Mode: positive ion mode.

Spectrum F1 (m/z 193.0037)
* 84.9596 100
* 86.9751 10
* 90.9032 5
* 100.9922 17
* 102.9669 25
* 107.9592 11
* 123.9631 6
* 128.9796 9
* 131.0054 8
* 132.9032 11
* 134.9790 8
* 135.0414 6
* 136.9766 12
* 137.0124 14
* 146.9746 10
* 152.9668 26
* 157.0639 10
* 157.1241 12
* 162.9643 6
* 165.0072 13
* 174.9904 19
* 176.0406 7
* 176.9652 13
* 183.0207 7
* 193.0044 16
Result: Reads as inorganic or metal-containing ion. RT 2.3 min.

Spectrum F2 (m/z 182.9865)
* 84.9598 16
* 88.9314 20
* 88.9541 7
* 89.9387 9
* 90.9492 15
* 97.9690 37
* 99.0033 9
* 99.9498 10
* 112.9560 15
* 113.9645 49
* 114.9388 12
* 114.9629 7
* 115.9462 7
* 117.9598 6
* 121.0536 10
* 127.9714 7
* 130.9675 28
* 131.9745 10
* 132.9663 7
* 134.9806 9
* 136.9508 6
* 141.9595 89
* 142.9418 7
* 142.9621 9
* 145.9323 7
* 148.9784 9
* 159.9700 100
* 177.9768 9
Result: Reads as inorganic or metal-containing ion. RT 2.4 min.

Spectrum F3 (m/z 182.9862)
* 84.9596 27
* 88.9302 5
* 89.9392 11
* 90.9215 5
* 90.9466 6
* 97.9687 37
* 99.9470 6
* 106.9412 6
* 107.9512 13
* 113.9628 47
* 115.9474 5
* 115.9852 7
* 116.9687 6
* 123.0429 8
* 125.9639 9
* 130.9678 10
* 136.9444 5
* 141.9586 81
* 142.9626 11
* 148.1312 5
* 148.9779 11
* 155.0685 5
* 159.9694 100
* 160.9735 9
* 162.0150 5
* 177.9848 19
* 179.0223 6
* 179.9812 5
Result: Reads as inorganic or metal-containing ion. RT 2.4 min.

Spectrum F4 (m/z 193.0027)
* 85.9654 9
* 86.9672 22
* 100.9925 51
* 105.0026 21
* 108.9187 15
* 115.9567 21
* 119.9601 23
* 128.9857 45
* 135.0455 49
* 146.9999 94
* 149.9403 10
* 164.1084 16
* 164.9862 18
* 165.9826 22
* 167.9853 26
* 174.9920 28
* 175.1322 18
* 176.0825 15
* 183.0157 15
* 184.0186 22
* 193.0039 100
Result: Precursor loses H2O to 174.9920, CH2O2 + H2O to 128.9857. No confident formula. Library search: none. RT 2.4 min.

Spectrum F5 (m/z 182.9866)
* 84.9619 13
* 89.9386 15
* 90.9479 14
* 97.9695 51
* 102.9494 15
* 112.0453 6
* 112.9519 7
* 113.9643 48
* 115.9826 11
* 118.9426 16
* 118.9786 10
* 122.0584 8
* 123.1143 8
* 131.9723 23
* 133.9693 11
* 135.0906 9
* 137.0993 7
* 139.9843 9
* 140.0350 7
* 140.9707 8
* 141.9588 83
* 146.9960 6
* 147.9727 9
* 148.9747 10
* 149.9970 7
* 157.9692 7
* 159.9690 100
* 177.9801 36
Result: Reads as inorganic or metal-containing ion. RT 2.4 min.

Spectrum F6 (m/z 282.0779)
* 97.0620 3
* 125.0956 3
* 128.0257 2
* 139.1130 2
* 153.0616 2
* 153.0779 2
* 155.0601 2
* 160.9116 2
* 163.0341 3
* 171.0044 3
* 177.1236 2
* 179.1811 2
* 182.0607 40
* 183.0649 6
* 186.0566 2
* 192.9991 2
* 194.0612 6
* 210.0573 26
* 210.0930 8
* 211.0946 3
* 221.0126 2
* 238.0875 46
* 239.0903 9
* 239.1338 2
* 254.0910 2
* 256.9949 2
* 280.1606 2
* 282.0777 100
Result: Precursor loses CO2 to 238.0875. Formula candidates: C11H15F3NO2S+ 0.85; C13H13FNO5+ 0.08. If right, neutral C11H14F3NO2S, [M+H]+. Assuming C11H15F3NO2S+: peaks explained: 238.0875 C10H15F3NS+, 210.0930 C11H13FNO2+, 210.0573 C8H11F3NS+, 186.0566 C6H11F3NS+, 182.0607 C9H9FNO2+, 139.1130 C9H15O+, 125.0956 C8H13O+. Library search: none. RT 2.4 min.

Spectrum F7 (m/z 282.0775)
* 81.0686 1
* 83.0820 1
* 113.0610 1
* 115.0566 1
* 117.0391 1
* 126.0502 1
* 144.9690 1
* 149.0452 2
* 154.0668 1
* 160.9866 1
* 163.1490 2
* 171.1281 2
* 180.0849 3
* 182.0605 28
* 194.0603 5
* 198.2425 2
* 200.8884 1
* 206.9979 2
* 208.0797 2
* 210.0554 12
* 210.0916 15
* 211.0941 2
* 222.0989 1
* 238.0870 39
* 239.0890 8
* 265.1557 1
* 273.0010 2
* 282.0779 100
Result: Precursor loses CO2 to 238.0870. Formula candidates: C16H12NO4+ 0.70. Assuming C16H12NO4+: fragment formulas: 238.0870 C15H12NO2+, 210.0916 C14H12NO+, 210.0554 C13H8NO2+, 194.0603 C13H8NO+, 182.0605 C12H8NO+. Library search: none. RT 2.4 min.

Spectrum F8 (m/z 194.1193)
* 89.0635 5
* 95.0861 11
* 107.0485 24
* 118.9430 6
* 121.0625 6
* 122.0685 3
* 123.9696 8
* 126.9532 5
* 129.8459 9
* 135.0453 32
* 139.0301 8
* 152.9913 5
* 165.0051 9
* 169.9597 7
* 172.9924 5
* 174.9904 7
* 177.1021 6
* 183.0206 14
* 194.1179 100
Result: Ion formula C11H16NO2+; adduct and structure open. This scan alone may not settle the call. RT 2.4 min.

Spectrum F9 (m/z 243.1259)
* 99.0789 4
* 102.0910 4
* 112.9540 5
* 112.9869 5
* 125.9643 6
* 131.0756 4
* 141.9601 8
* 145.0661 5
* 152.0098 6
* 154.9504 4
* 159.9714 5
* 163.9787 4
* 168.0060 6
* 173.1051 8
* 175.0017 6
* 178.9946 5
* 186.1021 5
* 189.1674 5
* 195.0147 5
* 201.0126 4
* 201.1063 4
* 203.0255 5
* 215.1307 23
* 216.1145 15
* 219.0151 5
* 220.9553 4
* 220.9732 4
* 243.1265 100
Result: Precursor loses HCN to 216.1145, CO to 215.1307. No confident formula. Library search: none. RT 2.5 min.

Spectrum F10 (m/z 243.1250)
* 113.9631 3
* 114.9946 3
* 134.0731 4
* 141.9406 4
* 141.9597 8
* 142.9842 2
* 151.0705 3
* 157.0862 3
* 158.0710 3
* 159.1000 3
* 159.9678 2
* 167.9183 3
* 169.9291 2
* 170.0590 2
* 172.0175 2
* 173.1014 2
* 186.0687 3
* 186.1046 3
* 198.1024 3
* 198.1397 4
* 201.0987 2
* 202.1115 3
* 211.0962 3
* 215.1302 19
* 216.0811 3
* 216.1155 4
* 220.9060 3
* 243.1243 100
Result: Precursor loses CO to 215.1302, CH3NO to 198.1024. No confident formula. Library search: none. RT 2.5 min.

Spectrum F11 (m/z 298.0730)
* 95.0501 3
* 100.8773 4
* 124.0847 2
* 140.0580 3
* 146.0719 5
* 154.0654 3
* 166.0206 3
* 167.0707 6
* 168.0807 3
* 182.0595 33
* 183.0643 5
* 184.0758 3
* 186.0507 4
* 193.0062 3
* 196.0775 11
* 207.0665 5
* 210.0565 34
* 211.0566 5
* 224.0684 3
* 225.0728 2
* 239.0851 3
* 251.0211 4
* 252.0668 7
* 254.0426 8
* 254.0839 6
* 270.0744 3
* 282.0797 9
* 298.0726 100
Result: Precursor loses CO2 to 254.0839, CH2O2 to 252.0668. No confident formula. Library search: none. RT 2.5 min.

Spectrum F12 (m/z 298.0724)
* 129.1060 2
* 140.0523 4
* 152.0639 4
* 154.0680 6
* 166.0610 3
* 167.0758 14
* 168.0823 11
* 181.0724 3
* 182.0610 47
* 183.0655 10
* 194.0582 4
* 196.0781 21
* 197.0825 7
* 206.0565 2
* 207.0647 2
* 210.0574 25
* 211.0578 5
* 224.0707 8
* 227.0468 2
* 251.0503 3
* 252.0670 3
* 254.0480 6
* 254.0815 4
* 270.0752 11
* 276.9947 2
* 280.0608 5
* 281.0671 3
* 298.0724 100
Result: Precursor loses H2O to 280.0608, C2H2O3 to 224.0707. No confident formula. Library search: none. RT 2.5 min.

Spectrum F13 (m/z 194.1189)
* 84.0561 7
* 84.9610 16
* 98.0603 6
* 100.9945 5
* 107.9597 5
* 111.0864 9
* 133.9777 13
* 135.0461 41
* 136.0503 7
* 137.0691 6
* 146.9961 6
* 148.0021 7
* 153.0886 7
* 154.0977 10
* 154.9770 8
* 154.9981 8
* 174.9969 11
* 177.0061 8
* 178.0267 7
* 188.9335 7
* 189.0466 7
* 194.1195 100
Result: Ion formula C11H16NO2+; adduct and structure open. This scan alone may not settle the call. RT 2.6 min.

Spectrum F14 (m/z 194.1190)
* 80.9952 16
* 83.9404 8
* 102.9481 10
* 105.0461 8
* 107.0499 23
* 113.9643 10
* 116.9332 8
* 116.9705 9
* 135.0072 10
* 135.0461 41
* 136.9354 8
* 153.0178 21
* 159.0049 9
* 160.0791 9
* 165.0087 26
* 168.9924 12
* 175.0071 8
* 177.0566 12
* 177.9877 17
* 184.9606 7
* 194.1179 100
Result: Ion formula C11H16NO2+; adduct and structure open. This scan alone may not settle the call. Much of the strong signal is not assigned to this ion. RT 2.6 min.

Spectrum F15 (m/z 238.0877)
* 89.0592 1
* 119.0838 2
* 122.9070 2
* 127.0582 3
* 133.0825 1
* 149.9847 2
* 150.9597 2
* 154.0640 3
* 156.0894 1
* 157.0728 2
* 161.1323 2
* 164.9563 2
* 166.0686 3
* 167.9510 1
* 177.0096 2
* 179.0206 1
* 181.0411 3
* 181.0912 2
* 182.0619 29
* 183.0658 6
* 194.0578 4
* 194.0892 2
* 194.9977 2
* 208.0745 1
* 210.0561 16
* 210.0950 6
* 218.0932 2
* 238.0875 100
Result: Best ion formula, uncertain: C15H12NO2+. The call may need more than this one scan. RT 2.6 min.

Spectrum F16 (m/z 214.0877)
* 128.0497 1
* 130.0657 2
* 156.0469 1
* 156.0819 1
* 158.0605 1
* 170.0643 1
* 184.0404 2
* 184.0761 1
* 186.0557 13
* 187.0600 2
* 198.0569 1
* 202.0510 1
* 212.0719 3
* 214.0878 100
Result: C13H12NO2+; most likely C13H11NO2 as [M+H]+. No structure assigned. RT 2.7 min.
Peak assignments: 214.0878 = precursor; 186.0557 = C11H8NO2+ loss of C2H4; 184.0761 = C12H10NO+ loss of CH2O; 184.0404 = C11H6NO2+ loss of C2H6; 158.0605 = C10H8NO+ loss of C3H4O; 156.0819 = C11H10N+ loss of C2H2O2; 130.0657 = C9H8N+ loss of C4H4O2; 128.0497 = C9H6N+ loss of C4H6O2
Ranked candidates for C13H11NO2 [M+H]+: 32% O=Cc1cc2cccc3c2n(c1=O)CCC3; 68% not listed

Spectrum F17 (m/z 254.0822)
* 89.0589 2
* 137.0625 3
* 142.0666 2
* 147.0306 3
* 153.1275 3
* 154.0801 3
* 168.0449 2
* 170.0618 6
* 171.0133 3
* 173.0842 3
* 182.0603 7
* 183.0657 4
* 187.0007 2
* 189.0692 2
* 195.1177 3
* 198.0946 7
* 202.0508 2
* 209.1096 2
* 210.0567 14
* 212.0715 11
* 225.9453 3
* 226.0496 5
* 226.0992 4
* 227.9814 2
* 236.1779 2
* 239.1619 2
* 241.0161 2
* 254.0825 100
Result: Best ion formula, uncertain: C15H12NO3+. This scan alone may not settle the call. RT 2.7 min.

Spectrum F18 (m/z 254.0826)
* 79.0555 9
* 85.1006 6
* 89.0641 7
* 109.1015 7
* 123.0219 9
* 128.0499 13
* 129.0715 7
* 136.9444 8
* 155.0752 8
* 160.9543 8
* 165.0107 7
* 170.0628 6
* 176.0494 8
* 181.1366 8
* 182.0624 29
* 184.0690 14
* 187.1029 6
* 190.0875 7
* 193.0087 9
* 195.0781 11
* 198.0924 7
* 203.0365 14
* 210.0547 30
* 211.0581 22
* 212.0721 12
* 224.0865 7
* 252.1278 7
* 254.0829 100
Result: Best ion formula, uncertain: C15H12NO3+. RT 2.7 min.

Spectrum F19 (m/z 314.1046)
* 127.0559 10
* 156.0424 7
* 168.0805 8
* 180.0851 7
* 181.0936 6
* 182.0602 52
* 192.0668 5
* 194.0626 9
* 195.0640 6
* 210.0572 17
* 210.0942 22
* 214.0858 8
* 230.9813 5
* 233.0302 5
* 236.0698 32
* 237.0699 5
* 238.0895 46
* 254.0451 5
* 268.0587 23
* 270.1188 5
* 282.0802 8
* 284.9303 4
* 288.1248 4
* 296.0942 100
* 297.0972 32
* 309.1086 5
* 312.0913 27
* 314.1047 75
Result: Best ion formula, uncertain: C17H16NO5+. This scan alone may not settle the call. RT 2.7 min.
Peak assignments: 314.1047 = precursor; 296.0942 = C17H14NO4+ loss of H2O; 254.0451 = C14H8NO4+ loss of C3H8O; 236.0698 = C12H12O5+•; 214.0858 = C13H12NO2+; 192.0668 = C10H10NO3+; 182.0602 = C12H8NO+; 168.0805 = C12H10N+
Ranked candidates for C17H15NO5 [M+H]+: 12% 1-amino-4-hydroxy-2-(2-methoxyethoxy)anthracene-9,10-dione, COCCOc1cc(O)c2c(c1N)C(=O)c1ccccc1C2=O; 5% CC(=O)Nc1ccccc1-c1cc2c(c(C(=O)O)c1)OCCO2; 83% not listed

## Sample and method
Instrument: maXis
Preparation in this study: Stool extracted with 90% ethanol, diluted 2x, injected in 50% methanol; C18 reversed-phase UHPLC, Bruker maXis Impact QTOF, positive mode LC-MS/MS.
Run details: run type: pooled QC
Title: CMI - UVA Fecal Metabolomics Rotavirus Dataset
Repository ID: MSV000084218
